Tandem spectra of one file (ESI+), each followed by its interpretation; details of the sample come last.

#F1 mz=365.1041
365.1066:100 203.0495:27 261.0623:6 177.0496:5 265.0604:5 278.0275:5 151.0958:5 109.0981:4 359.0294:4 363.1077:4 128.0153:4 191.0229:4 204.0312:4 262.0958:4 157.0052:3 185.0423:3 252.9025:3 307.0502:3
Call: Mass differences fit C6H10O5 to 203.0495, C6H12O6 to 185.0423. The ion is C12H22NaO11+. This scan alone may not settle the call. Observed at 0.4 min.

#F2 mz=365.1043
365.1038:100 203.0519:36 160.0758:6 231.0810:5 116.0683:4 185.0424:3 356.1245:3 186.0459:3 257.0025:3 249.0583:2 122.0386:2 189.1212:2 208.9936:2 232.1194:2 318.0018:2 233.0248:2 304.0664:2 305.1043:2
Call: Mass differences fit C6H10O5 to 203.0519. The ion is C12H22NaO11+. This scan alone may not settle the call. Observed at 0.3 min.

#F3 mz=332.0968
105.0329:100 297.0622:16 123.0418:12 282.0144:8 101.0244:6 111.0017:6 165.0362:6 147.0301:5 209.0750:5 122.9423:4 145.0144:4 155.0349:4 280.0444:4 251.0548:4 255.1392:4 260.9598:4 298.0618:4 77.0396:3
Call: [M+NH4]+ of C13H14O9; best candidate, uncertain: 2-benzoyloxy-3,4,5-trihydroxyhexanedioic acid, O=C(OC(C(=O)O)C(O)C(O)C(O)C(=O)O)c1ccccc1. Observed at 1.1 min.
Possible structures for C13H14O9 [M+NH4]+ (probability): 2-benzoyloxy-3,4,5-trihydroxyhexanedioic acid, O=C(OC(C(=O)O)C(O)C(O)C(O)C(=O)O)c1ccccc1 0.54; other 0.46

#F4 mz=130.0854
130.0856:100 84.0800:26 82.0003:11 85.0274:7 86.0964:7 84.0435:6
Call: Mass differences fit CO2 to 86.0964, C2H7N to 85.0274, CH2O2 to 84.0800, C2H6O to 84.0435. Likely formula C6H11NO2 ([M+H]+, ion C6H12NO2+). Likely class: Carboxylic acids and derivatives. Observed at 0.3 min.
Possible structures for C6H11NO2 [M+H]+ (probability): Pipecolic acid, O=C(O)C1CCCCN1 0.19; N-Methyl-L-proline, CN1CCCC1C(=O)O 0.05; cycloleucine, NC1(C(=O)O)CCCC1 0.03; other 0.73

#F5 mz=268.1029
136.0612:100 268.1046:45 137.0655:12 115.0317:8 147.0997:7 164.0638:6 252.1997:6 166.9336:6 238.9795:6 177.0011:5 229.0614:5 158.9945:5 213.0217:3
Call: Mass differences fit C5H8O4 to 136.0612. Likely formula C10H13N5O4 ([M+H]+, ion C10H14N5O4+). Likely class: Purine nucleosides. This scan alone may not settle the call. Observed at 0.5 min.
Possible structures for C10H13N5O4 [M+H]+ (probability): Adenosine, Nc1ncnc2c1ncn2C1OC(CO)C(O)C1O 0.19; 2-(6-aminopurin-9-yl)-5-methoxyoxolane-3,4-diol, COC1OC(n2cnc3c(N)ncnc32)C(O)C1O 0.09; other 0.72

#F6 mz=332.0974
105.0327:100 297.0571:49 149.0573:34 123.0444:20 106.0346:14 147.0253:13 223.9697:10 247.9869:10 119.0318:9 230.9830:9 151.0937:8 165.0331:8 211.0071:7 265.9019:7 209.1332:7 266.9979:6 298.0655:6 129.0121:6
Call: Likely formula C13H14O9 ([M+NH4]+, ion C13H18NO9+). This scan alone may not settle the call. Observed at 0.9 min.
Possible structures for C13H14O9 [M+NH4]+ (probability): 2-benzoyloxy-3,4,5-trihydroxyhexanedioic acid, O=C(OC(C(=O)O)C(O)C(O)C(O)C(=O)O)c1ccccc1 0.30; other 0.70

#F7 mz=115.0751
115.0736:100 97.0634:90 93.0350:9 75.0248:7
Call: Mass differences fit H2O to 97.0634. Likely formula C6H10O2 ([M+H]+, ion C6H11O2+). Observed at 0.6 min.
Possible structures for C6H10O2 [M+H]+ (probability): Gamma-Caprolactone, CCC1CCC(=O)O1 0.13; other 0.87

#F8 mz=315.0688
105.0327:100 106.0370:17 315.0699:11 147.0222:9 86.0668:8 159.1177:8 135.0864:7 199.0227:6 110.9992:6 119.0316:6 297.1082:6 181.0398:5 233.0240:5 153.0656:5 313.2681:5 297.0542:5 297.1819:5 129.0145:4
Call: [M+H]+ of C13H14O9; best candidate, uncertain: 2-benzoyloxy-3,4,5-trihydroxyhexanedioic acid, O=C(OC(C(=O)O)C(O)C(O)C(O)C(=O)O)c1ccccc1. This scan alone may not settle the call. Observed at 1.0 min.
Possible structures for C13H14O9 [M+H]+ (probability): 2-benzoyloxy-3,4,5-trihydroxyhexanedioic acid, O=C(OC(C(=O)O)C(O)C(O)C(O)C(=O)O)c1ccccc1 0.59; other 0.41

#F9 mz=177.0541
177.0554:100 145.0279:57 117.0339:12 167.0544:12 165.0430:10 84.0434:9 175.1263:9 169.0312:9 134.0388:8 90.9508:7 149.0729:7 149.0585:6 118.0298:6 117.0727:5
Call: Mass differences fit CO to 149.0585, CH4O to 145.0279. Likely formula C10H8O3 ([M+H]+, ion C10H9O3+). Observed at 0.3 min.

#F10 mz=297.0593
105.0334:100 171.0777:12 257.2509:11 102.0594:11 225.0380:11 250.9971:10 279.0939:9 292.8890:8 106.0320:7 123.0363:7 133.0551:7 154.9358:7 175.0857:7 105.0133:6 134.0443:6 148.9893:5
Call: Likely formula C13H12O8 ([M+H]+, ion C13H13O8+). This scan alone may not settle the call. Observed at 0.9 min.
Possible structures for C13H12O8 [M+H]+ (probability): 2-(2-benzoyloxy-2-oxoethyl)-2-hydroxybutanedioic acid, O=C(O)CC(O)(CC(=O)OC(=O)c1ccccc1)C(=O)O 0.08; 2-benzoyloxypropane-1,2,3-tricarboxylic acid, O=C(O)CC(CC(=O)O)(OC(=O)c1ccccc1)C(=O)O 0.05; other 0.87

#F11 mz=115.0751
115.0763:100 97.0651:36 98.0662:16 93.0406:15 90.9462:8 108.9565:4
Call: Mass differences fit H2O to 97.0651. The ion is C6H11O2+. This scan alone may not settle the call. Observed at 0.8 min.

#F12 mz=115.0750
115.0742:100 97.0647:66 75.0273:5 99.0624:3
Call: Mass differences fit H2O to 97.0647. Likely formula C6H10O2 ([M+H]+, ion C6H11O2+). Observed at 0.9 min.
Possible structures for C6H10O2 [M+H]+ (probability): Gamma-Caprolactone, CCC1CCC(=O)O1 0.11; other 0.89

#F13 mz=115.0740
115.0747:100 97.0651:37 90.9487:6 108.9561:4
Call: Ion formula probably C6H11O2+. Observed at 0.7 min.

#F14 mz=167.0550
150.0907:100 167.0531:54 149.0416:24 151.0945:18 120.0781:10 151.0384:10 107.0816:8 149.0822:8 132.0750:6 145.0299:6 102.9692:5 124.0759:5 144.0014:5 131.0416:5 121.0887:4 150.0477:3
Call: Ion formula probably C5H11O6+. This scan alone may not settle the call. Much of the strong signal is not assigned to this ion. Observed at 0.4 min.

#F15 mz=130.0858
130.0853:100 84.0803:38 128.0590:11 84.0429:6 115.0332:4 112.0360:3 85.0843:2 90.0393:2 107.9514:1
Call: Mass differences fit CH2O2 to 84.0803, C2H6O to 84.0429. Likely formula C6H11NO2 ([M+H]+, ion C6H12NO2+). Likely class: Carboxylic acids and derivatives. This scan alone may not settle the call. Observed at 0.3 min.
Possible structures for C6H11NO2 [M+H]+ (probability): cycloleucine, NC1(C(=O)O)CCCC1 0.32; other 0.68

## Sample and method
Source: Citrus sinensis
Mass spectrometer: maXis 4G
Sample: extract: ethanol (100%); material: leaf
Project: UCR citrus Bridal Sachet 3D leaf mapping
